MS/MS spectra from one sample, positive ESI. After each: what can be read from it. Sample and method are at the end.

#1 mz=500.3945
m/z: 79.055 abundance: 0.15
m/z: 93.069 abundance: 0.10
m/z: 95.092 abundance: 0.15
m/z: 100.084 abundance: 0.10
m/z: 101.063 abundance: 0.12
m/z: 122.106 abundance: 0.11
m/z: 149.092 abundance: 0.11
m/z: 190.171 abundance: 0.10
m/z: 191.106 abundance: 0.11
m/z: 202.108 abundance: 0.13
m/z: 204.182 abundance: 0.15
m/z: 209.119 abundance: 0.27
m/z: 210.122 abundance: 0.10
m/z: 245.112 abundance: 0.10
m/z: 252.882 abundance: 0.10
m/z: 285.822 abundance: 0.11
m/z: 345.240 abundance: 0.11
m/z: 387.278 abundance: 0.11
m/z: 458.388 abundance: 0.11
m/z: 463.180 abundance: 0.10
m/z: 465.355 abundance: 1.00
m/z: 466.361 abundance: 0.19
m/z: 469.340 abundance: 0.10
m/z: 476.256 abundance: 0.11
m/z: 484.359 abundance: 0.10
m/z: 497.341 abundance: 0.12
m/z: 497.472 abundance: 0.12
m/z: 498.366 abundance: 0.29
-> Tentative composition C28H54NO6+. Retention 506 s.

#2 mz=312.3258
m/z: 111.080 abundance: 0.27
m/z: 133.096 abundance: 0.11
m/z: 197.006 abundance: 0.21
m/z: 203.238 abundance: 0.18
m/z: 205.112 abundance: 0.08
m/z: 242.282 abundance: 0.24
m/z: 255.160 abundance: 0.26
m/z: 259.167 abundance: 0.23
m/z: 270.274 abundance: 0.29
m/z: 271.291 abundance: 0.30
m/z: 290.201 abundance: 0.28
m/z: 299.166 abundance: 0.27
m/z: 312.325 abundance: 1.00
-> Tentative composition C20H42NO+. A better scan would help confirm this. Retention 503 s.

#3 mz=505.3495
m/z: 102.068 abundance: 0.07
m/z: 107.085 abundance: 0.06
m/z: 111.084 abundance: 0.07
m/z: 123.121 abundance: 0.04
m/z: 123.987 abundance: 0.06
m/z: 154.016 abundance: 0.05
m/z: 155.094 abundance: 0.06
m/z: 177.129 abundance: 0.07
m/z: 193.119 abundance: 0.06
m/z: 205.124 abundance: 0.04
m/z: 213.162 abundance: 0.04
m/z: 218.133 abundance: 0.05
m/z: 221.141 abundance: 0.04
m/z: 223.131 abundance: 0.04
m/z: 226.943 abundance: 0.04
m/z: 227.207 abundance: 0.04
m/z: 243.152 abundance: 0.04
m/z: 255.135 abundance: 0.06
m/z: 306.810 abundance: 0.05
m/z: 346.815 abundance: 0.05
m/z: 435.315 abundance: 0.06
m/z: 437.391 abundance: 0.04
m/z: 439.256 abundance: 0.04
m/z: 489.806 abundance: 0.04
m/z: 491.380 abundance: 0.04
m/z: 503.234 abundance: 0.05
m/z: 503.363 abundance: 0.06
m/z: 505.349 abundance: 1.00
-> Ion formula C28H50NaO6+; adduct and structure open. This ion alone may not settle the call. Retention 503 s.

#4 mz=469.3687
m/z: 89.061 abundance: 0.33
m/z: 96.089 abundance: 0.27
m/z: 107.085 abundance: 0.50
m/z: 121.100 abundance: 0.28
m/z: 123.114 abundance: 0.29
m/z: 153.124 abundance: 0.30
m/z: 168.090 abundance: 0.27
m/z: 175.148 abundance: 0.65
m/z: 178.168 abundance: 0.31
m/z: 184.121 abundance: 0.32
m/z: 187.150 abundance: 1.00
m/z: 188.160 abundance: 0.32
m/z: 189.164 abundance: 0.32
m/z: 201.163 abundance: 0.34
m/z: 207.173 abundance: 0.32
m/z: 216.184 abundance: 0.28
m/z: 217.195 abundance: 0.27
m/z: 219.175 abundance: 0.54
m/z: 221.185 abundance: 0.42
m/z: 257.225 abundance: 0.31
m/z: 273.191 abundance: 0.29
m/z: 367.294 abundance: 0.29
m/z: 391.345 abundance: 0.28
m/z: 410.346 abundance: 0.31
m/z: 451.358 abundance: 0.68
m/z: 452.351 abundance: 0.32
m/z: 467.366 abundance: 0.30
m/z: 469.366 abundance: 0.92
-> Tentative composition C31H49O3+. Some main peaks are unassigned, so the spectrum may be mixed. Retention 499 s.

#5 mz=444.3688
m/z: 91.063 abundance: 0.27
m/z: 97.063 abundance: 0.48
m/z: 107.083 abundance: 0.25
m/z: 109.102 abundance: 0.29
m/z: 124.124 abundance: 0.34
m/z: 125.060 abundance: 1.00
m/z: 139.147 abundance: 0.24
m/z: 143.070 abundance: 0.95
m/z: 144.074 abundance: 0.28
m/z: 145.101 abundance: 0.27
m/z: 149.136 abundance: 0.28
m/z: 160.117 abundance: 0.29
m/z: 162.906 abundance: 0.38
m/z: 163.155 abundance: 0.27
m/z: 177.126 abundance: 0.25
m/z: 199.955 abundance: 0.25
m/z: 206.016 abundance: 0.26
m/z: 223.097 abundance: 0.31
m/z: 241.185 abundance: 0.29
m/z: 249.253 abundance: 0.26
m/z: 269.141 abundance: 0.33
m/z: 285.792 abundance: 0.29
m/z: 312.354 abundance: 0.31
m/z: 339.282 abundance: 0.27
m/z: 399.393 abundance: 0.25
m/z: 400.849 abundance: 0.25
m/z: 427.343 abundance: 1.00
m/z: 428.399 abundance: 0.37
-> Tentative composition C25H50NO5+. Some main peaks are unassigned, so the spectrum may be mixed. Retention 513 s.

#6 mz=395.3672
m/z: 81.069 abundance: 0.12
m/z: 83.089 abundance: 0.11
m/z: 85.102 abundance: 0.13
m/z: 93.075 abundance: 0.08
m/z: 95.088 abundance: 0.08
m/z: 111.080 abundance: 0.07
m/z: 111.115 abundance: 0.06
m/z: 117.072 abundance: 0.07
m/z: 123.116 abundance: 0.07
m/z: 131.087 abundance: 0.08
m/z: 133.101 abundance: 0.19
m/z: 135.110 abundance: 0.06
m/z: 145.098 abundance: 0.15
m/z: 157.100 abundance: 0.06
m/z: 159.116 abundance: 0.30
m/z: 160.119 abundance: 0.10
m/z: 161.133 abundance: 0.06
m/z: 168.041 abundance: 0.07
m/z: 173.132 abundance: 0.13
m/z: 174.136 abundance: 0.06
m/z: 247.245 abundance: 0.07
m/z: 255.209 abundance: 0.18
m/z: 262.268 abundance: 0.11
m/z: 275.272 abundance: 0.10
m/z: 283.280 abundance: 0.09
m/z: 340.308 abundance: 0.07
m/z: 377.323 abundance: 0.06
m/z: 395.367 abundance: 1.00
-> Tentative composition C29H47+. Retention 526 s.

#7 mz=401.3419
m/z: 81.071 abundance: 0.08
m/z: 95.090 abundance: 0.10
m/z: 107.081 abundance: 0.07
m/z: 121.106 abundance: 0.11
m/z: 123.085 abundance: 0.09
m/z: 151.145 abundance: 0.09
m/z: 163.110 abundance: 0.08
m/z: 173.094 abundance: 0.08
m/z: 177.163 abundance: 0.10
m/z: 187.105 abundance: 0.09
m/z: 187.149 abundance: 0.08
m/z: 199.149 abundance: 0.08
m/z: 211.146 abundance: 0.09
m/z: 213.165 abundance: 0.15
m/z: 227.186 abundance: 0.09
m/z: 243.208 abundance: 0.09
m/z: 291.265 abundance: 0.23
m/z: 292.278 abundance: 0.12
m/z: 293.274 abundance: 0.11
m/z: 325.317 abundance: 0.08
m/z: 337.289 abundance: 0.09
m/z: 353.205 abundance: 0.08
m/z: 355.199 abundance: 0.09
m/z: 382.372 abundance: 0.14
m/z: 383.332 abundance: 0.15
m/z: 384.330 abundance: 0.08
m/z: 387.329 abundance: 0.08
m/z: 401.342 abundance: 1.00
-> Tentative composition C27H45O2+. Retention 506 s.

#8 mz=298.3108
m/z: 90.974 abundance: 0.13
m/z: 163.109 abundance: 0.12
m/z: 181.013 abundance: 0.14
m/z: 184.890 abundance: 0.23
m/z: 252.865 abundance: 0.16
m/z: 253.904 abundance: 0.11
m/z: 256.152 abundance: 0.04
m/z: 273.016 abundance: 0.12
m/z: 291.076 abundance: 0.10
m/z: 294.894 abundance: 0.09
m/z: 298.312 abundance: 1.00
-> Tentative composition C19H40NO+. Retention 514 s.

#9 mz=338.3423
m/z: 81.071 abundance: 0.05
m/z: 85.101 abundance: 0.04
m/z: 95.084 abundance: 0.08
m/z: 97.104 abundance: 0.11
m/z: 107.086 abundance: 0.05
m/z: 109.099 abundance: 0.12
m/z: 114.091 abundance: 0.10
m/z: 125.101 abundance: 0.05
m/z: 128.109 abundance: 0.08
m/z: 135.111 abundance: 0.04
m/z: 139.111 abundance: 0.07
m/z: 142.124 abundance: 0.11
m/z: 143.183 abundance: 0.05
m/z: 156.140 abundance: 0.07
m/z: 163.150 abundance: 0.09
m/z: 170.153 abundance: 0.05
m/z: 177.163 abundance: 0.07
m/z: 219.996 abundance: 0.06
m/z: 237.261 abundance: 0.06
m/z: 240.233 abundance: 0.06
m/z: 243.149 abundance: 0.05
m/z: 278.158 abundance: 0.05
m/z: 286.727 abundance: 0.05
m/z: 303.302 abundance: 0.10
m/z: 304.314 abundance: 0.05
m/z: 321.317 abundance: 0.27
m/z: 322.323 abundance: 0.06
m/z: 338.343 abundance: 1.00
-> Probably FA 22:1 amide, C22H43NO, as [M+H]+. Retention 521 s.

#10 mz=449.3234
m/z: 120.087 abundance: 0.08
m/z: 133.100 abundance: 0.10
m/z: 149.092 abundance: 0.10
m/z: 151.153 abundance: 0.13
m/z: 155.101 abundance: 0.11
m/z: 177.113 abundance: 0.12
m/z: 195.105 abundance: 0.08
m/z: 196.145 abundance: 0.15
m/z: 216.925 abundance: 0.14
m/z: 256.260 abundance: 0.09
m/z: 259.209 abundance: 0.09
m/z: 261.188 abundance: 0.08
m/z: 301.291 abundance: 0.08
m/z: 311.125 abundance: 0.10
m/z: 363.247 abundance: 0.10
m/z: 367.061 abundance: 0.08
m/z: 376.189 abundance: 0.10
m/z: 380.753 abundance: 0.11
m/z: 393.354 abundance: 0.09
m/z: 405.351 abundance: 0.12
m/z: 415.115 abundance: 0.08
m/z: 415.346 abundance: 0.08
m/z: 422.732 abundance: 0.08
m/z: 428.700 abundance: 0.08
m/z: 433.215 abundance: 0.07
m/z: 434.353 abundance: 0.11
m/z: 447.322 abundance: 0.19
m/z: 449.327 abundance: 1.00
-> Ion formula C25H46NaO5+; adduct and structure open. This ion alone may not settle the call. Retention 513 s.

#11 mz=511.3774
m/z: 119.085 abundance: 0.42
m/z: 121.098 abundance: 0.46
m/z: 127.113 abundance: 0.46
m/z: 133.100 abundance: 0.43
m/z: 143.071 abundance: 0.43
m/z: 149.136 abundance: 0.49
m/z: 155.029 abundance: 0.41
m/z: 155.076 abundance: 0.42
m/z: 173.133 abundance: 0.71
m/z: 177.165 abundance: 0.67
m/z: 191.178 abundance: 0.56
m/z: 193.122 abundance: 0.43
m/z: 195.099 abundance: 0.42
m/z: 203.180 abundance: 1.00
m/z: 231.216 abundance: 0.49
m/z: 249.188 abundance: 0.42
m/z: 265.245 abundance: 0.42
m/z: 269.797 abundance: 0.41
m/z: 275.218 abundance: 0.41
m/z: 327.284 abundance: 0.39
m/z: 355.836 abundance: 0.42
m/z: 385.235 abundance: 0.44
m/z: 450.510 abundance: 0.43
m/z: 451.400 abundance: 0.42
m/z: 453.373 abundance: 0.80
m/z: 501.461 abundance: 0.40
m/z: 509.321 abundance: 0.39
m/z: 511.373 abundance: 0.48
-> Tentative composition C33H51O4+. Some main peaks are unassigned, so the spectrum may be mixed. Retention 500 s.

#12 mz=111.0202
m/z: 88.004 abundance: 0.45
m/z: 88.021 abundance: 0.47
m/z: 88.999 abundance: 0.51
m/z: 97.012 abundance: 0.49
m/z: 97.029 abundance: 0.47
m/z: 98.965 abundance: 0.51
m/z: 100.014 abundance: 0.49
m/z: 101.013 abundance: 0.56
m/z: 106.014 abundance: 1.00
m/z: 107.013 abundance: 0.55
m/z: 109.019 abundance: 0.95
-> Tentative composition C2H8O3P+. A better scan would help confirm this. Some main peaks are unassigned, so the spectrum may be mixed. Retention 500 s.

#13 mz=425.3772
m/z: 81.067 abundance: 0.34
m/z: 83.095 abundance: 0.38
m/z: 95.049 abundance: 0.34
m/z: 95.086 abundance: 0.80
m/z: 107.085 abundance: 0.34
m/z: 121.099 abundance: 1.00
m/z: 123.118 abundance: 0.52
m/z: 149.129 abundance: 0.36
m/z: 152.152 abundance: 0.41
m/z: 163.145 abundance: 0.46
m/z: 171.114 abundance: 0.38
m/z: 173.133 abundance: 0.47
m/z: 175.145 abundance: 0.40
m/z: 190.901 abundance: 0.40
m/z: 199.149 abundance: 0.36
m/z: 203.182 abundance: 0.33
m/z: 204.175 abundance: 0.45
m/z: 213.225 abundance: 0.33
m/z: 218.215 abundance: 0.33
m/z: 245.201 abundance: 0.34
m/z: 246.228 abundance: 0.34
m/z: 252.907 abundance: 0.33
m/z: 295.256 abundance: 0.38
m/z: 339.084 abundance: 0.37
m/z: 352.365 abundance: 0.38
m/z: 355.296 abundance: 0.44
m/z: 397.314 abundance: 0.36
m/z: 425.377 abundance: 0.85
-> Tentative composition C30H49O+. Some main peaks are unassigned, so the spectrum may be mixed. Retention 524 s.

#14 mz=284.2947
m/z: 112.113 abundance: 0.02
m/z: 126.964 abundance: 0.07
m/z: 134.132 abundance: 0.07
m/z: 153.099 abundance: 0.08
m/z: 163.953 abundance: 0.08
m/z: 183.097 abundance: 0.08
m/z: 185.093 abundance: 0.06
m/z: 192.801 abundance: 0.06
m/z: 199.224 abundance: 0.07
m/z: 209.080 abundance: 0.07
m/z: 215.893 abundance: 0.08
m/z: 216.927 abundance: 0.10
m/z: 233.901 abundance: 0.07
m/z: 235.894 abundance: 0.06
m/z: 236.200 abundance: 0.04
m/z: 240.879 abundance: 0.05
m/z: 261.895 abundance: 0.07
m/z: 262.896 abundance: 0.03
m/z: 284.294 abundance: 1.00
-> Tentative composition C18H38NO+. Retention 527 s.

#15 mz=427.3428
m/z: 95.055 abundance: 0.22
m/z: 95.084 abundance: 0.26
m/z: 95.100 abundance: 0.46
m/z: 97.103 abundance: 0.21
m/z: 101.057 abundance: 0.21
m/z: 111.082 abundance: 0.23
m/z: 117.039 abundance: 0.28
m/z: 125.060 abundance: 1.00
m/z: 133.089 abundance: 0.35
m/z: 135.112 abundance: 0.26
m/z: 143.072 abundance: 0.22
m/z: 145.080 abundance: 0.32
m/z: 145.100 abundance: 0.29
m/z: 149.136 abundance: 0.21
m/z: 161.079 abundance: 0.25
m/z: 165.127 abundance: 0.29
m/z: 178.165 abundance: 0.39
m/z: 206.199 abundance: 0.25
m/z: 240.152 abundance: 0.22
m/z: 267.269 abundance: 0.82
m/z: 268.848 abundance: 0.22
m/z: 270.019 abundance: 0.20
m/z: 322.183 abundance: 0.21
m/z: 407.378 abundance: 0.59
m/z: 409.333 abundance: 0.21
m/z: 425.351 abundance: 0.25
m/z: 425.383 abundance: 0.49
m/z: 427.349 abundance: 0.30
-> Ion formula C25H47O5+; adduct and structure open. A better scan would help confirm this. Some main peaks are unassigned, so the spectrum may be mixed. Retention 513 s.

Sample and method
Organism listed for the study: Homo sapiens
Acquired on: maXis
Preparation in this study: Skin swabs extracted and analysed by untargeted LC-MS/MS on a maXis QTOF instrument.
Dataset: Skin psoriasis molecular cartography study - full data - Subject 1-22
Tags: Skin, Psoriasis
MassIVE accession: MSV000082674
